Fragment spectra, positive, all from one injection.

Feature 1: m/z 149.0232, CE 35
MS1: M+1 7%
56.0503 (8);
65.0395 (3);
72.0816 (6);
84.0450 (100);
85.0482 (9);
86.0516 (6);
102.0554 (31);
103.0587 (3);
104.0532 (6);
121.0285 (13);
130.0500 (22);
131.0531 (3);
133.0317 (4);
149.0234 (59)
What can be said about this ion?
Best ion formula, uncertain: C8H5O3+. May be an in-source fragment. Some main peaks are unassigned, so the spectrum may be mixed. RT 162 s.

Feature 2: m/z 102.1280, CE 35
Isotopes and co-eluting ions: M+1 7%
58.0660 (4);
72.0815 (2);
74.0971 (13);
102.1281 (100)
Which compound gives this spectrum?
[M+H]+ of C6H15N, probably Triethylamine, CCN(CC)CC. RT 168 s.
Structure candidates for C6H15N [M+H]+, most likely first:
  Triethylamine, CCN(CC)CC (77%)
  something else (23%)
Peaks:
  102.1281 C6H16N+ precursor
  74.0971 C4H12N+ (loss of C2H4)
  72.0815 C4H10N+ (loss of C2H6)
  58.0660 C3H8N+ (loss of C3H8)

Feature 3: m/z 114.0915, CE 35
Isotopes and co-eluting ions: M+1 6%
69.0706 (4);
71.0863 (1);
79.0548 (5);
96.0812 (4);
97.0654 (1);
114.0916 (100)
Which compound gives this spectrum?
[M+H]+ of C6H11NO, probably Caprolactam, OC1=NCCCCC1. RT 178 s.
Structure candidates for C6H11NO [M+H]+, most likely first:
  Caprolactam, OC1=NCCCCC1 (71%)
  something else (29%)
Peaks:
  114.0916 C6H12NO+ precursor
  97.0654 C6H9O+ (loss of NH3)
  96.0812 C6H10N+ (loss of H2O)
  79.0548 C6H7+ (loss of H2O + NH3)
  71.0863 C5H11+ (loss of HNCO)
  69.0706 C5H9+ (loss of CH3NO)

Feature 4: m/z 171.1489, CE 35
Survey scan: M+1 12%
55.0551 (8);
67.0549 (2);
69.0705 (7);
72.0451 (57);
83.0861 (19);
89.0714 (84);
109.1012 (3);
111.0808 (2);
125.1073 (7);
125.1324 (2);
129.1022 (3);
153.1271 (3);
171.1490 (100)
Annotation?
C9H19N2O+; most likely C9H18N2O as [M+H]+. No structure assigned. RT 180 s.
Structure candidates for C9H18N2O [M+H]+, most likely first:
  3-Cyclohexyl-1,1-dimethylurea, CN(C)C(=O)NC1CCCCC1 (27%)
  something else (73%)
Peaks:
  171.1490 C9H19N2O+ precursor
  125.1073 C7H13N2+ (loss of C2H6O)
  89.0714 C3H9N2O+ (loss of C6H10)
  83.0861 C6H11+ (loss of C3H8N2O)
  72.0451 C3H6NO+ (loss of C6H13N)
  69.0705 C5H9+
  55.0551 C4H7+

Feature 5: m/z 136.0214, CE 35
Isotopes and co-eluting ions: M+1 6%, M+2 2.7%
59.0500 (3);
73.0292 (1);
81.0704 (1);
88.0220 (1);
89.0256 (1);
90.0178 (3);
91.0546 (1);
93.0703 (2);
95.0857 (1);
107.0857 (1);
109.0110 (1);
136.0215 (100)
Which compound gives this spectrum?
Best ion formula, uncertain: C7H6NS+. This spectrum alone may not be enough to confirm it. RT 184 s.

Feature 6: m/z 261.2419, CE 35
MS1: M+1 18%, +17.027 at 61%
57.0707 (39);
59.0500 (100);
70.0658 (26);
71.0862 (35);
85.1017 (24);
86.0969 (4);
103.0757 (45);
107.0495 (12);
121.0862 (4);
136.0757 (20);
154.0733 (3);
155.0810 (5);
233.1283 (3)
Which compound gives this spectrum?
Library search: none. Formula: undetermined. Low-mass fragments fit 103.0757 C5H11O2+, 85.1017 C6H13+, 71.0862 C5H11+. RT 185 s.

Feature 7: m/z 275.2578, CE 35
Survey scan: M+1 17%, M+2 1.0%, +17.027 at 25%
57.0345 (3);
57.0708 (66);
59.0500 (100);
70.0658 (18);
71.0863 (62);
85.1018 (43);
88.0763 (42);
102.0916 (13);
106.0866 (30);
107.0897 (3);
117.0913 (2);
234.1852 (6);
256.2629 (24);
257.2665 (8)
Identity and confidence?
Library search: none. Formula: undetermined. Low-mass fragments fit 85.1018 C6H13+. RT 211 s.

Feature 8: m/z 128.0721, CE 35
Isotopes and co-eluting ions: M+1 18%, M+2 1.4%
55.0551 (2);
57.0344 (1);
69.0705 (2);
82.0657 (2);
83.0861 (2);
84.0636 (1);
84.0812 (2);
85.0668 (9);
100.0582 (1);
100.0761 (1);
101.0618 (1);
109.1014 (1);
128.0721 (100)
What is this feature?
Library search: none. Formula: undetermined. Neutral losses: HNCO to 85.0668. Low-mass fragments fit 100.0761 C5H10NO+, 84.0812 C5H10N+, 82.0657 C5H8N+, 69.0705 C5H9+. RT 217 s.

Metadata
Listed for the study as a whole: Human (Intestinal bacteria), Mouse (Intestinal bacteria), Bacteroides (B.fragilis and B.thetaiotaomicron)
Mass spectrometer: Thermo Q-Exactive HF
Study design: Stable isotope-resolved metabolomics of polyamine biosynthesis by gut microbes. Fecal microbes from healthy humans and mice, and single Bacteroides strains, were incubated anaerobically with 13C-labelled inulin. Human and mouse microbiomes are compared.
Run details: material: microbial cells; method: HILIC-HRMS; time: 24 h; treatment: 13C-labelled inulin tracer
Project: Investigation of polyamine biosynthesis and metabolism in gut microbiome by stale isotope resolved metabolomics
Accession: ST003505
